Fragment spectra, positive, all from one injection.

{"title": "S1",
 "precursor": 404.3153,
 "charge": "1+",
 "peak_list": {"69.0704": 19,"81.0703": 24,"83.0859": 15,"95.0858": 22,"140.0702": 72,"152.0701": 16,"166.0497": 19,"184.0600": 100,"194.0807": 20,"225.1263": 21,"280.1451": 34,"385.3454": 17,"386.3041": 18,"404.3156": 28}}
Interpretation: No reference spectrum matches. No confident formula. Low-mass fragments fit 152.0701 C8H10NO2+, 140.0702 C7H10NO2+, 95.0858 C7H11+. tR 3830 s.

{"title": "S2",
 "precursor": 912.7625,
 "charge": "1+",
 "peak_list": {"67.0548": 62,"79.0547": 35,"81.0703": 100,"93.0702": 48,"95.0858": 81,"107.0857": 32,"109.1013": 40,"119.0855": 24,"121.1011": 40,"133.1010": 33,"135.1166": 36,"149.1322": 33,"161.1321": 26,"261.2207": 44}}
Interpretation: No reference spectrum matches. No confident formula. Low-mass fragments fit 109.1013 C8H13+, 95.0858 C7H11+, 93.0702 C7H9+. tR 3830 s.

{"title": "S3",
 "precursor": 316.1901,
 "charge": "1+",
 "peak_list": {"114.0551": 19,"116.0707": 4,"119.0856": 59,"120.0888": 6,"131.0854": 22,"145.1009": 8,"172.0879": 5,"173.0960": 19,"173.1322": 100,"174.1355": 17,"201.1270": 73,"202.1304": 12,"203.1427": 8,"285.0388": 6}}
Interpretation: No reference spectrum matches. No confident formula. Low-mass fragments fit 173.1322 C13H17+, 131.0854 C10H11+, 119.0856 C9H11+. tR 3831 s.

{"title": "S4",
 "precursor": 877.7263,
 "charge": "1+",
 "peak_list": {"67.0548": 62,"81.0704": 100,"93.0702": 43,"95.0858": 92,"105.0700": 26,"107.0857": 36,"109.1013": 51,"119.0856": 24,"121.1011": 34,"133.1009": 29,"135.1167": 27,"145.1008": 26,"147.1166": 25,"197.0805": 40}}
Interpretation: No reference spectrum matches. No confident formula. Low-mass fragments fit 109.1013 C8H13+, 107.0857 C8H11+, 95.0858 C7H11+. tR 3831 s.

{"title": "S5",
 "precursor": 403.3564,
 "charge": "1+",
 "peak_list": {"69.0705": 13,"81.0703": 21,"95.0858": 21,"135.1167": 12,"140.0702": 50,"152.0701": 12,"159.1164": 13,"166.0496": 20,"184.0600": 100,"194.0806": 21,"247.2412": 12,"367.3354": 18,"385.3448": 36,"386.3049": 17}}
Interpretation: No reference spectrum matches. No confident formula. Low-mass fragments fit 159.1164 C12H15+, 140.0702 C7H10NO2+, 95.0858 C7H11+. tR 3831 s.

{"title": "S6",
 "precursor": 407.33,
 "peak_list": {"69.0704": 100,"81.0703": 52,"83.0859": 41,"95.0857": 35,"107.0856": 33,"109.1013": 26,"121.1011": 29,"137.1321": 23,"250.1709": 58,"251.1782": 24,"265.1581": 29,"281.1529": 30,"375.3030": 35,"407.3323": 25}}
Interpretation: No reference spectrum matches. No confident formula. Low-mass fragments fit 109.1013 C8H13+, 107.0856 C8H11+, 95.0857 C7H11+. tR 3832 s.

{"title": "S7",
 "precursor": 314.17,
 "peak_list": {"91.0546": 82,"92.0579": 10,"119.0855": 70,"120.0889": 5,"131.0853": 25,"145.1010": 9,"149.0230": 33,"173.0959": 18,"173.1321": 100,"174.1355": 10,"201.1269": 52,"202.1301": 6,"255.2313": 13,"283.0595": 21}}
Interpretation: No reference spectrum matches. No confident formula. Low-mass fragments fit 173.1321 C13H17+, 119.0855 C9H11+, 91.0546 C7H7+. tR 3832 s.

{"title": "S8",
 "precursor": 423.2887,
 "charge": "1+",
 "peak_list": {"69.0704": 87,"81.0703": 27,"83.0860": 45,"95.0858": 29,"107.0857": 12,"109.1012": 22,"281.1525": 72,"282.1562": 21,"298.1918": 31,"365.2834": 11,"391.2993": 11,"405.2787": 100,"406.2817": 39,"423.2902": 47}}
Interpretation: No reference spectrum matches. No confident formula. Low-mass fragments fit 109.1012 C8H13+, 107.0857 C8H11+, 95.0858 C7H11+. tR 3833 s.

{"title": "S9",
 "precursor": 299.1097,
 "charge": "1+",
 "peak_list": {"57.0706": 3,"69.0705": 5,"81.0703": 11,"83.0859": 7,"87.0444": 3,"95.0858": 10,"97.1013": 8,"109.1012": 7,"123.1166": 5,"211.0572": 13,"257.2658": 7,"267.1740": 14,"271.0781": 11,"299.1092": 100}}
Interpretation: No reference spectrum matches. No confident formula. Low-mass fragments fit 109.1012 C8H13+, 97.1013 C7H13+, 95.0858 C7H11+. tR 3833 s.

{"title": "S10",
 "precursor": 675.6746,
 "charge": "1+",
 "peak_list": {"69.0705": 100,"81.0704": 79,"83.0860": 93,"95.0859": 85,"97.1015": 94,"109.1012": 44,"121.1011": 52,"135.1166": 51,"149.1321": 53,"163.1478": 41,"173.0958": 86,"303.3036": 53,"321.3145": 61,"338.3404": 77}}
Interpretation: The ion at 338.3404 would be the monomer if this is a proton-bound dimer. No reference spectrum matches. No confident formula. Low-mass fragments fit 149.1321 C11H17+, 97.1015 C7H13+, 95.0859 C7H11+. tR 3835 s.

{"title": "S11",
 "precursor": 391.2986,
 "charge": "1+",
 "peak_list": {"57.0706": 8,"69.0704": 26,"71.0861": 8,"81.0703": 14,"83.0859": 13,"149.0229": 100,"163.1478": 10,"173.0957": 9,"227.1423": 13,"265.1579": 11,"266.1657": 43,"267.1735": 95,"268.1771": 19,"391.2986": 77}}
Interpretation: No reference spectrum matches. No confident formula. Low-mass fragments fit 163.1478 C12H19+. tR 3836 s.

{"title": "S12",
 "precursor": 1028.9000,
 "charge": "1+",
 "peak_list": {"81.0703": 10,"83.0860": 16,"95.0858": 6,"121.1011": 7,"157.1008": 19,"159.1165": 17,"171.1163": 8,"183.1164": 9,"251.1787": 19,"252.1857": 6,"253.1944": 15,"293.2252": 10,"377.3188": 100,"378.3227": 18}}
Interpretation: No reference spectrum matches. No confident formula. Low-mass fragments fit 171.1163 C13H15+, 159.1165 C12H15+, 157.1008 C12H13+. tR 3836 s.

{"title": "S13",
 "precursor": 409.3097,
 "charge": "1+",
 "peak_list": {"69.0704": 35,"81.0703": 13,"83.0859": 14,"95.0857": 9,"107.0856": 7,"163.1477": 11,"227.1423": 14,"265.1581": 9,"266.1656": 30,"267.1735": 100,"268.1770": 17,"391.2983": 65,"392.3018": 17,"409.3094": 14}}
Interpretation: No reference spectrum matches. No confident formula. Low-mass fragments fit 163.1477 C12H19+, 107.0856 C8H11+, 95.0857 C7H11+. tR 3837 s.

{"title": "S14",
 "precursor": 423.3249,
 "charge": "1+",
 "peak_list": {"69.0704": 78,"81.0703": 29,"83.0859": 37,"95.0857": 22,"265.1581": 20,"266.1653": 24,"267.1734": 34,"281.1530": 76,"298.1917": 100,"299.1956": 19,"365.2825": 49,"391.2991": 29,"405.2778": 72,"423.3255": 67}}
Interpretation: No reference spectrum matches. No confident formula. Low-mass fragments fit 95.0857 C7H11+. tR 3839 s.

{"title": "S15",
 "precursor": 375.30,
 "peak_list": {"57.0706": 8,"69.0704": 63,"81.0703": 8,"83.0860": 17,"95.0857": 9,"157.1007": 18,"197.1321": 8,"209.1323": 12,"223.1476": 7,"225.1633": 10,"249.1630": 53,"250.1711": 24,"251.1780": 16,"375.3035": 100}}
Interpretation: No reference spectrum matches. No confident formula. Low-mass fragments fit 157.1007 C12H13+, 95.0857 C7H11+. tR 3839 s.

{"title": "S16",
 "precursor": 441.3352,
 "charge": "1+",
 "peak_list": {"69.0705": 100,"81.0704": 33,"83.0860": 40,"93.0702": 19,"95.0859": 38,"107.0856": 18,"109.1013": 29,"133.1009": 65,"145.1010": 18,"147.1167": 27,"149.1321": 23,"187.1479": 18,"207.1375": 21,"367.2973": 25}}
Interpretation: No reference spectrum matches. No confident formula. Low-mass fragments fit 133.1009 C10H13+, 109.1013 C8H13+, 95.0859 C7H11+. tR 3839 s.

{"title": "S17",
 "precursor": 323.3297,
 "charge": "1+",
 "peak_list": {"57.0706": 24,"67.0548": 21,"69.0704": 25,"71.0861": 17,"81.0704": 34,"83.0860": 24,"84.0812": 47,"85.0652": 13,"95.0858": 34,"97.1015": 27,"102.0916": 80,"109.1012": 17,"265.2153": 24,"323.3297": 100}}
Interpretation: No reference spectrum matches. No confident formula. Low-mass fragments fit 102.0916 C5H12NO+, 97.1015 C7H13+, 95.0858 C7H11+. tR 3840 s.

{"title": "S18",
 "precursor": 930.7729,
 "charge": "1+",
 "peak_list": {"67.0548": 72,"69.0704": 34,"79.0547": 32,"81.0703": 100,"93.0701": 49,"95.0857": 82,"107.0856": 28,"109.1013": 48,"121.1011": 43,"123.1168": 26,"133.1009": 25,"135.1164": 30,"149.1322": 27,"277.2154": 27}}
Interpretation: Tentative composition C57H102NO8+. tR 3840 s.

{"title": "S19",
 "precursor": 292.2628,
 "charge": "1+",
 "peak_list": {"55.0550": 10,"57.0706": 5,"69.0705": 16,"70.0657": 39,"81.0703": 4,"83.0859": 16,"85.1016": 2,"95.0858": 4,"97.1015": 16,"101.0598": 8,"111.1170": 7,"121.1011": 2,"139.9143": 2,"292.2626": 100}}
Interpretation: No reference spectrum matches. No confident formula. Low-mass fragments fit 111.1170 C8H15+, 97.1015 C7H13+, 95.0858 C7H11+. tR 3842 s.

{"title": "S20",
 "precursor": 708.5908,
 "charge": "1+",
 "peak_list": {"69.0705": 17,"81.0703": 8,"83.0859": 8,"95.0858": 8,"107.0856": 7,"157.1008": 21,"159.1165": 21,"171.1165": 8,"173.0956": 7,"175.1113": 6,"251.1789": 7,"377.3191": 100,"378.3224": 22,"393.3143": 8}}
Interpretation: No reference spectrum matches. No confident formula. Low-mass fragments fit 171.1165 C13H15+, 159.1165 C12H15+, 157.1008 C12H13+. tR 3843 s.

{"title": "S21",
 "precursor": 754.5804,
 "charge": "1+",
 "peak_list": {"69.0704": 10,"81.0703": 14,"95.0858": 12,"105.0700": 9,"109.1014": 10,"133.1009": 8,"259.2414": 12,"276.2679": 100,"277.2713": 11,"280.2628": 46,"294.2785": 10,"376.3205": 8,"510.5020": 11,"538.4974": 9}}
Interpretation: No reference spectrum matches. No confident formula. Low-mass fragments fit 109.1014 C8H13+, 105.0700 C8H9+, 95.0858 C7H11+. tR 3843 s.

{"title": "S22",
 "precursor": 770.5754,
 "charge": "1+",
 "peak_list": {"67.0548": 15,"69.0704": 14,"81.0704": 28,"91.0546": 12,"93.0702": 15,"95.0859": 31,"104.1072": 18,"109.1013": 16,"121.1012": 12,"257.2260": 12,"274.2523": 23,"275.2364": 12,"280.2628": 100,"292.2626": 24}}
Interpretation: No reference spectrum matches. No confident formula. Low-mass fragments fit 109.1013 C8H13+, 104.1072 C5H14NO+, 95.0859 C7H11+. tR 3844 s.

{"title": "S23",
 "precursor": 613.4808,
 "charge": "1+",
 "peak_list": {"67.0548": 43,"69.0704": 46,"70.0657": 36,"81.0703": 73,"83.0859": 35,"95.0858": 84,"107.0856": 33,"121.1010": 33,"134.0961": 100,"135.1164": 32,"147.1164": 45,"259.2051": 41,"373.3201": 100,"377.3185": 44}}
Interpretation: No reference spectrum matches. No confident formula. Low-mass fragments fit 147.1164 C11H15+, 134.0961 C9H12N+, 95.0858 C7H11+. tR 3845 s.

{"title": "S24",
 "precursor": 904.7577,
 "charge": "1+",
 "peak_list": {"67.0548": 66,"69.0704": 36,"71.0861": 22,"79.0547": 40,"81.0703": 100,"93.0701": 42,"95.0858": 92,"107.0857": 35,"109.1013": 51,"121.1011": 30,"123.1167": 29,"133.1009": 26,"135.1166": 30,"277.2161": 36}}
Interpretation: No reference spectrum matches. No confident formula. Low-mass fragments fit 109.1013 C8H13+, 95.0858 C7H11+, 93.0701 C7H9+. tR 3846 s.

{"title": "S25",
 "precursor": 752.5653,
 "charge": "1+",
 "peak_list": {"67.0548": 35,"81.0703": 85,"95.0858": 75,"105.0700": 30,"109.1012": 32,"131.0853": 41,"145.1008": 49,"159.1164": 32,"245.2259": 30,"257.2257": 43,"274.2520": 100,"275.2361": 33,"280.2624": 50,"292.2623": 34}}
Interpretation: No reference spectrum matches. No confident formula. Low-mass fragments fit 145.1008 C11H13+, 131.0853 C10H11+, 95.0858 C7H11+. tR 3852 s.

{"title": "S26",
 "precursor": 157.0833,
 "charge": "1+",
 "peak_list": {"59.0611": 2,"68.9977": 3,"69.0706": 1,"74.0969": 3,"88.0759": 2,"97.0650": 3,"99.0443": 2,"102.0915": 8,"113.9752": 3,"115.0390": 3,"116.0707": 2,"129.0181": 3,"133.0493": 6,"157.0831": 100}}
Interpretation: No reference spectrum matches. No confident formula. Low-mass fragments fit 116.0707 C5H10NO2+, 99.0443 C5H7O2+, 88.0759 C4H10NO+. tR 3854 s.

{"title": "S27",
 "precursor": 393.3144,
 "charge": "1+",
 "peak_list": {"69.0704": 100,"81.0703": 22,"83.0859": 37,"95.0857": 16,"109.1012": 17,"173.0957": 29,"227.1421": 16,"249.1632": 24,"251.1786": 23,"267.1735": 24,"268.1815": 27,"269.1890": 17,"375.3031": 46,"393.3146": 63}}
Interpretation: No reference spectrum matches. No confident formula. Low-mass fragments fit 109.1012 C8H13+, 95.0857 C7H11+. tR 3856 s.

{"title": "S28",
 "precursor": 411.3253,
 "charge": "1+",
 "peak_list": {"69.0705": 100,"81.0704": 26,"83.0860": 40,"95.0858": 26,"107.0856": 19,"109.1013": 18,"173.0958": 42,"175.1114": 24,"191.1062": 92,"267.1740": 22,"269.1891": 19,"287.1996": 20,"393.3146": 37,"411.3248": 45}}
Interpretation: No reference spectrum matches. No confident formula. Low-mass fragments fit 109.1013 C8H13+, 107.0856 C8H11+, 95.0858 C7H11+. tR 3858 s.

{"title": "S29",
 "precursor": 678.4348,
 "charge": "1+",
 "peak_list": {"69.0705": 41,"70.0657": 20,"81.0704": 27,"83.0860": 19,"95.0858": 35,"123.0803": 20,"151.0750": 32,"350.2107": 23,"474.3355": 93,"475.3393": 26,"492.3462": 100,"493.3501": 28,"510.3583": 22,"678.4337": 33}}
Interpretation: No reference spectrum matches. No confident formula. Low-mass fragments fit 123.0803 C8H11O+, 95.0858 C7H11+. tR 3860 s.

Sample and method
Organism or sample type: Aspergillus wentii
MS platform: Q Exactive
Study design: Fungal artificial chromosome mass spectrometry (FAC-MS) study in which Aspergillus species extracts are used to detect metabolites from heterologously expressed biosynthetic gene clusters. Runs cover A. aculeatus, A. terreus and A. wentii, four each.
Study: FAC-MS A terreus
Tags: FAC-MS
MassIVE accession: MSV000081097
